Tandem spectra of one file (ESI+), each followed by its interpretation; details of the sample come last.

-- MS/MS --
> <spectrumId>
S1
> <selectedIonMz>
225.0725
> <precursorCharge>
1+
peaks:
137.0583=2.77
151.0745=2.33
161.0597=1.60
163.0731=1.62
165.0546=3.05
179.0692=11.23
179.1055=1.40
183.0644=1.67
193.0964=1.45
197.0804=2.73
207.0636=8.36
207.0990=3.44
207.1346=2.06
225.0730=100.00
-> Likely formula C9H14O5 ([M+Na]+, ion C9H14NaO5+). Retention time: 110 s.

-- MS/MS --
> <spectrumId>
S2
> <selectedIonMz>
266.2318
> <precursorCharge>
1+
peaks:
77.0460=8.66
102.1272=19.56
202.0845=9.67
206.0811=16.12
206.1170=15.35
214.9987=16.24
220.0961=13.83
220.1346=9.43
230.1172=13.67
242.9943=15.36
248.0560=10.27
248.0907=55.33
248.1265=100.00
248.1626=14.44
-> By mass alone: 102.1272 C6H16N+. Retention time: 112 s.

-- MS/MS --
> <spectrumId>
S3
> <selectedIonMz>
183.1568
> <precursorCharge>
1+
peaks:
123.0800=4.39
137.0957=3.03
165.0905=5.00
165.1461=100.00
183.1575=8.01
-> Losses from the precursor: H2O to 165.1461. Retention time: 176 s.

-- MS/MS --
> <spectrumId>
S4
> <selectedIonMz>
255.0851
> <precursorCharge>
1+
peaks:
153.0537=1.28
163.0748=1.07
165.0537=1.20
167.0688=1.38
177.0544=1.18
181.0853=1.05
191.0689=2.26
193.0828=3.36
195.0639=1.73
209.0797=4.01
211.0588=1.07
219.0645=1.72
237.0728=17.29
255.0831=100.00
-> Best ion formula, uncertain: C10H16NaO6+. Confidence 0.77. Retention time: 140 s.
Fragment ions: 153.0537 C8H9O3+; 163.0748 C10H11O2+; 165.0537 C9H9O3+; 167.0688 C9H11O3+; 177.0544 C10H9O3+; 181.0853 C10H13O3+; 193.0828 C9H14NaO3+; 195.0639 C10H11O4+; 237.0728 C10H14NaO5+; 255.0831 precursor

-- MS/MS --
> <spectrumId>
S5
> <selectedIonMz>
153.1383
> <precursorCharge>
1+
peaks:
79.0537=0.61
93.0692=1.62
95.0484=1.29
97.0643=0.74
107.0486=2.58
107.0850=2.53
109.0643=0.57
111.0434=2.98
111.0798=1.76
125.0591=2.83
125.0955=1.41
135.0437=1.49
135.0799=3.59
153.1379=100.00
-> Best ion formula, uncertain: C9H17N2+. This ion alone may not settle the call. Retention time: 155 s.

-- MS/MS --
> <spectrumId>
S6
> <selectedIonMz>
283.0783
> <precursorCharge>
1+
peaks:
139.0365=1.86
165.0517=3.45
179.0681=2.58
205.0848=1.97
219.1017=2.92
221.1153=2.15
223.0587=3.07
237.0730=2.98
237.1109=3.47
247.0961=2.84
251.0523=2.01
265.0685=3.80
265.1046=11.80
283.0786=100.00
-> Likely formula C11H16O7 ([M+Na]+, ion C11H16NaO7+). Retention time: 185 s.

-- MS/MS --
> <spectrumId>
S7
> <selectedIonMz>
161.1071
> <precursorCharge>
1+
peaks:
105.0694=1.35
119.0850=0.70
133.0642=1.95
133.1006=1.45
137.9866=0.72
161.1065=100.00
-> Best ion formula, uncertain: C10H13N2+. A better scan would help confirm this. Retention time: 144 s.

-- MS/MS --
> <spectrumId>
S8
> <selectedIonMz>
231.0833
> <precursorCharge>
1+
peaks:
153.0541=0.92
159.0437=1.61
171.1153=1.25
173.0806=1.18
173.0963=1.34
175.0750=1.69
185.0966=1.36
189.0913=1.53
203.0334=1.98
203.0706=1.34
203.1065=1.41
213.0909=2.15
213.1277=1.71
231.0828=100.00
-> Best ion formula, uncertain: C8H16NaO6+. A better scan would help confirm this. Retention time: 101 s.

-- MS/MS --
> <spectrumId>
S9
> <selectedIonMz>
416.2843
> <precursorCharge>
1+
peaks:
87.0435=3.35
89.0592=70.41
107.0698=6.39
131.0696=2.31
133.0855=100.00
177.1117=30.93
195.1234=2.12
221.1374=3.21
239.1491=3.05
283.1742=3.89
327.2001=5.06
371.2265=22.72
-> Likely formula C18H38O9 ([M+NH4]+, ion C18H42NO9+). Likely class: Organooxygen compounds. Confidence 0.84. Retention time: 189 s.
Fragment ions: 89.0592 C4H9O2+; 107.0698 C4H11O3+; 133.0855 C6H13O3+; 177.1117 C8H17O4+; 327.2001 C14H31O8+; 371.2265 C16H35O9+
Possible structures for C18H38O9 [M+NH4]+ (probability): 3,6,9,12,15,18,21,24-octaoxahexacosan-1-ol, CCOCCOCCOCCOCCOCCOCCOCCOCCO (0.41); something else (0.59)

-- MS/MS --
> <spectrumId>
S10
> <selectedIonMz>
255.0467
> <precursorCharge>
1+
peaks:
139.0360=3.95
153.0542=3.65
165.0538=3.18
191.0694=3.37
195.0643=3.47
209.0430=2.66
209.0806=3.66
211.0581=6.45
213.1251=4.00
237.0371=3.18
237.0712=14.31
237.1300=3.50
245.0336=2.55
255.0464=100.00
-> Losses from the precursor: H2O to 237.0371. By mass alone: 153.0542 C8H9O3+. Retention time: 80 s.

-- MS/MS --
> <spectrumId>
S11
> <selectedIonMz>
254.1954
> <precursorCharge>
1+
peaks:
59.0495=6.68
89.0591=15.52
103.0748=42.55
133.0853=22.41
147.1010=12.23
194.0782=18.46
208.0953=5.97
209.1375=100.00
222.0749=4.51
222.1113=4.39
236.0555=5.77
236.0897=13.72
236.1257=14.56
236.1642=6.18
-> Likely formula C11H24O5 ([M+NH4]+, ion C11H28NO5+). Likely class: Organooxygen compounds. Confidence 0.82. Retention time: 152 s.
Fragment ions: 59.0495 C3H7O+; 89.0591 C4H9O2+; 103.0748 C5H11O2+; 133.0853 C6H13O3+; 209.1375 C9H21O5+
Possible structures for C11H24O5 [M+NH4]+ (probability): 1-[2-[2-(2-ethoxyethoxy)ethoxy]ethoxy]-2-methoxyethane, CCOCCOCCOCCOCCOC (0.16); something else (0.84)

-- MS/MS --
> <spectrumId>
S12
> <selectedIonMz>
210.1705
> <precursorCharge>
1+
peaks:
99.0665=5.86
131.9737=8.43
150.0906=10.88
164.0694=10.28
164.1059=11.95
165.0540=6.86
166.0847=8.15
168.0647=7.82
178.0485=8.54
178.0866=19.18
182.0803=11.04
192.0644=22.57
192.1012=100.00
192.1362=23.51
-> By mass alone: 99.0665 C3H7N4+. Retention time: 104 s.

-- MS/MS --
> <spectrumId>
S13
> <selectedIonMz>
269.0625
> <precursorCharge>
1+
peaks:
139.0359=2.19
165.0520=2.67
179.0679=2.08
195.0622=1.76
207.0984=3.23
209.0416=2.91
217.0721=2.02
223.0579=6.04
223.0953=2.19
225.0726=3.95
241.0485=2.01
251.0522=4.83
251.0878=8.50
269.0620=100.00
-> Likely formula C10H14O7 ([M+Na]+, ion C10H14NaO7+). Retention time: 121 s.

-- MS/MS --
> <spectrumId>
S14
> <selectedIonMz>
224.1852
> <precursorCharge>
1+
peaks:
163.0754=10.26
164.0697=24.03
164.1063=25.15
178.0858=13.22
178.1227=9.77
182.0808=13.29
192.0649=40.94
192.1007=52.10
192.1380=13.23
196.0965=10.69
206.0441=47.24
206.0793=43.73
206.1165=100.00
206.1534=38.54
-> No annotation. Retention time: 159 s.

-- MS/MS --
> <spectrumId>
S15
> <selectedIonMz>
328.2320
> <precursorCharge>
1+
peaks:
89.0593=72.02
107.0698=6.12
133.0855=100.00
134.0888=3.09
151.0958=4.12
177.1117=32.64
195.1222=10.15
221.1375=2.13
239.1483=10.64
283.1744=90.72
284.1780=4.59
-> [M+NH4]+ of C14H30O7; best candidate, uncertain: CCOCCOCCOCCOCCOCCOCCO. Likely class: Organooxygen compounds. Confidence 0.63. Retention time: 158 s.
Fragment ions: 89.0593 C4H9O2+; 107.0698 C4H11O3+; 133.0855 C6H13O3+; 151.0958 C6H15O4+; 177.1117 C8H17O4+; 195.1222 C8H19O5+; 239.1483 C10H23O6+; 283.1744 C12H27O7+
Possible structures for C14H30O7 [M+NH4]+ (probability): CCOCCOCCOCCOCCOCCOCCO (0.63); something else (0.37)

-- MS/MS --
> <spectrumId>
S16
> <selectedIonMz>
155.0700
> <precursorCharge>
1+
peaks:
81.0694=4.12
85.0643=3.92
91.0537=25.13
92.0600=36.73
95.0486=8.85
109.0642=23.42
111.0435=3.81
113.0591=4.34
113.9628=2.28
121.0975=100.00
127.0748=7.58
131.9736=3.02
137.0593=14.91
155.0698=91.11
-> Likely formula C8H10O3 ([M+H]+, ion C8H11O3+). Retention time: 144 s.

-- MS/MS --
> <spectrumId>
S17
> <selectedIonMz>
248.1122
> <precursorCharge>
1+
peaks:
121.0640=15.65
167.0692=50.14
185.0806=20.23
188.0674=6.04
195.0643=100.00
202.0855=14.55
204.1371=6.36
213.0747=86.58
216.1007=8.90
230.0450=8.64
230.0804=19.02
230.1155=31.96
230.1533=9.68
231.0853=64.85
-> Likely formula C10H14O6 ([M+NH4]+, ion C10H18NO6+). Confidence 0.90. Retention time: 130 s.
Fragment ions: 121.0640 C8H9O+; 167.0692 C9H11O3+; 185.0806 C9H13O4+; 195.0643 C10H11O4+; 213.0747 C10H13O5+; 231.0853 C10H15O6+

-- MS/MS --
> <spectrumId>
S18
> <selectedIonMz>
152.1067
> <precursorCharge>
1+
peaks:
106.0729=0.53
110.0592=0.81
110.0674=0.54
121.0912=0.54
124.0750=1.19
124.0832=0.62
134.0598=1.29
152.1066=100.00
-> Best ion formula, uncertain: C9H14NO+. Retention time: 131 s.

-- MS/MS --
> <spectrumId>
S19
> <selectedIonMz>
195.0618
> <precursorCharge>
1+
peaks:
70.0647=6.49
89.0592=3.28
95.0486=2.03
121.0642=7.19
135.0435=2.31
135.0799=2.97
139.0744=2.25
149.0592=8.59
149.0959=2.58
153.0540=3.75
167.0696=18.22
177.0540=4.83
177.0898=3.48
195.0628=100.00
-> By mass alone: 153.0540 C8H9O3+, 95.0486 C6H7O+, 89.0592 C4H9O2+. Possible markers: 89.0592 (polyethylene glycol unit). Retention time: 124 s.

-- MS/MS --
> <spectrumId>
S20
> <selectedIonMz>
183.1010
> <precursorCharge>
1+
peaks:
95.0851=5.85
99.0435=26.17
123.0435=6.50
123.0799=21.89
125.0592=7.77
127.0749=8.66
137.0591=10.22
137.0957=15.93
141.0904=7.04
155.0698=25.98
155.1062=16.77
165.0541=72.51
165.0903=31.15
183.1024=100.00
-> Likely formula C10H14O3 ([M+H]+, ion C10H15O3+). Confidence 0.75. Retention time: 165 s.
Fragment ions: 95.0851 C7H11+; 99.0435 C5H7O2+; 123.0435 C7H7O2+; 123.0799 C8H11O+; 125.0592 C7H9O2+; 127.0749 C7H11O2+; 137.0591 C8H9O2+; 137.0957 C9H13O+; 141.0904 C8H13O2+; 155.0698 C8H11O3+; 155.1062 C9H15O2+; 165.0903 C10H13O2+; 183.1024 precursor

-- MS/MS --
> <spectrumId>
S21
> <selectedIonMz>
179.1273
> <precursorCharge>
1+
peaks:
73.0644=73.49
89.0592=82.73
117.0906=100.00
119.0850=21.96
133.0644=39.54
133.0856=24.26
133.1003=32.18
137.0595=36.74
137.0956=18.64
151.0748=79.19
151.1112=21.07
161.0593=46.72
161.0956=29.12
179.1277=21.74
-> [M+H]+ of C8H18O4; best candidate, uncertain: 2-[2-(2-Ethoxyethoxy)ethoxy]ethanol, CCOCCOCCOCCO. Retention time: 165 s.

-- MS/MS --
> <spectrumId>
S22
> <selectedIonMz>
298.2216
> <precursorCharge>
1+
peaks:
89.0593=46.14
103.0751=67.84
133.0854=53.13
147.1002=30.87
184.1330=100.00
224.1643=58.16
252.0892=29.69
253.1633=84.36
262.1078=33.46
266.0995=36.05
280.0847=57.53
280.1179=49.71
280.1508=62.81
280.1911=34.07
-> Best ion formula, uncertain: C13H32NO6+. Retention time: 180 s.

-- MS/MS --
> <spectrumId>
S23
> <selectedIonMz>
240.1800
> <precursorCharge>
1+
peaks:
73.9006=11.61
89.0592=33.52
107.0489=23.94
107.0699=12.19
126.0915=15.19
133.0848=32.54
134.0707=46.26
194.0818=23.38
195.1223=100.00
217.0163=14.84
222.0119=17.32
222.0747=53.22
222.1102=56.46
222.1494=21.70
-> Composition C10H26NO5+; not identified further. A better scan would help confirm this. Retention time: 82 s.

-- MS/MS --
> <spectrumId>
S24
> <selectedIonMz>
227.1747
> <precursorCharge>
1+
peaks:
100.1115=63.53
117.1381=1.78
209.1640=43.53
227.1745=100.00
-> [M+H]+ of C12H22N2O2; best candidate, uncertain: 1,8-diazacyclotetradecane-2,7-dione, O=C1CCCCC(=O)NCCCCCCN1. Confidence 0.64. Retention time: 153 s.
Fragment ions: 100.1115 C6H14N+; 209.1640 C12H21N2O+; 227.1745 precursor
Possible structures for C12H22N2O2 [M+H]+ (probability): 1,8-diazacyclotetradecane-2,7-dione, O=C1CCCCC(=O)NCCCCCCN1 (0.64); something else (0.36)

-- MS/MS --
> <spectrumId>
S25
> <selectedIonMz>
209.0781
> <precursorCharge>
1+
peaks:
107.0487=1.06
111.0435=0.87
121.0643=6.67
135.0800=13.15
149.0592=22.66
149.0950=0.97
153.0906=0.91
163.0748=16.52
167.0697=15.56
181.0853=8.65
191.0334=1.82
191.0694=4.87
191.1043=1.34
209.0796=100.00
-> Likely formula C11H12O4 ([M+H]+, ion C11H13O4+). Confidence 0.71. Retention time: 166 s.
Fragment ions: 107.0487 C7H7O+; 121.0643 C8H9O+; 135.0800 C9H11O+; 149.0592 C9H9O2+; 153.0906 C9H13O2+; 163.0748 C10H11O2+; 167.0697 C9H11O3+; 181.0853 C10H13O3+; 191.0694 C11H11O3+; 209.0796 precursor

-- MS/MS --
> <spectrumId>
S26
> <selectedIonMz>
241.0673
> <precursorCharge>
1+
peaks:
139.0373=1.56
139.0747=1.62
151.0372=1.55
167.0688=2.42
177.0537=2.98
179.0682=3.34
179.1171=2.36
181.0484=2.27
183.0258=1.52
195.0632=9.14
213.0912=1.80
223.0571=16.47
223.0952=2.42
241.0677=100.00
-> Likely formula C9H14O6 ([M+Na]+, ion C9H14NaO6+). Retention time: 112 s.

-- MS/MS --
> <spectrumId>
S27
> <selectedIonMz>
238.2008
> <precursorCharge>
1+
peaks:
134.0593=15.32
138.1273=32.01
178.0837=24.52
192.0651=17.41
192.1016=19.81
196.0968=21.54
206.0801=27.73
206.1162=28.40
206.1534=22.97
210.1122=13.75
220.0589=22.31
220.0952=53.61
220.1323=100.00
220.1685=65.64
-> No confident match or formula. Retention time: 184 s.

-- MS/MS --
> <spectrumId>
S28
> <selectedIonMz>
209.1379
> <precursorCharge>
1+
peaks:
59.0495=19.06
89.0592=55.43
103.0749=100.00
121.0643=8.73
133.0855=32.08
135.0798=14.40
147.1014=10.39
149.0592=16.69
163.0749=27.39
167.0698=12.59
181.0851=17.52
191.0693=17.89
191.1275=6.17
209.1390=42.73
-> Likely COCCOCCOCCOCCO (C9H20O5, [M+H]+). Likely class: Organooxygen compounds. Confidence 0.71. Retention time: 147 s.
Fragment ions: 59.0495 C3H7O+; 89.0592 C4H9O2+; 103.0749 C5H11O2+ (piece *CCOCCOC); 121.0643 C8H9O+; 133.0855 C6H13O3+; 147.1014 C7H15O3+ (piece *CCOCCOCCOC); 191.1275 C9H19O4+; 209.1390 precursor
Possible structures for C9H20O5 [M+H]+ (probability): COCCOCCOCCOCCO (0.71); something else (0.29)

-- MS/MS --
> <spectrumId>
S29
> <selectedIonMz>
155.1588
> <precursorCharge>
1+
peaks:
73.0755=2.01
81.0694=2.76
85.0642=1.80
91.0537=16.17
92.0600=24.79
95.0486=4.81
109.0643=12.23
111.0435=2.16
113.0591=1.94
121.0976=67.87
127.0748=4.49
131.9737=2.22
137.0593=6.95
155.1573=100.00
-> Unassigned. Retention time: 148 s.

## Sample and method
Source given for the study: environmental samples
Acquired on: LTQ Orbitrap Elite
Material: sea spray aerosol on filter
Study: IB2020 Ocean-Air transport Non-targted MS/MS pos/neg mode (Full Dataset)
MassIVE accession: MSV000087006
